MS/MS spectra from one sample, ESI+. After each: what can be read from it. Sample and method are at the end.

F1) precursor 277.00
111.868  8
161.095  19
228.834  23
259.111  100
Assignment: Likely inorganic or metal-containing ion. A better scan would help confirm this. Estimated probability 0.78. RT 204 s.

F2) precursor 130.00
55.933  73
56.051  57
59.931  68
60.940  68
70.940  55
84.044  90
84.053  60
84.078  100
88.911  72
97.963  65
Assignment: Likely inorganic or metal-containing ion. Estimated probability 0.80. RT 204 s.

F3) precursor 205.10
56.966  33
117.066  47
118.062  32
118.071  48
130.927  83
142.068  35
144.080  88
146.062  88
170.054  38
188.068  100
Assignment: Likely inorganic or metal-containing ion. A better scan would help confirm this. Estimated probability 0.78. RT 204 s.

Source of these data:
Source: Mus musculus
MS platform: ABI Sciex 5600 TripleTOF
Study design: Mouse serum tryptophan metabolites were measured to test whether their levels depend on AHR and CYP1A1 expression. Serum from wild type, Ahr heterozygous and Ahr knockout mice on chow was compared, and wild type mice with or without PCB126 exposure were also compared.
Material: serum
Treatment: none (chow diet)
Genotype: Ahr knockout (Ahr-/-)
This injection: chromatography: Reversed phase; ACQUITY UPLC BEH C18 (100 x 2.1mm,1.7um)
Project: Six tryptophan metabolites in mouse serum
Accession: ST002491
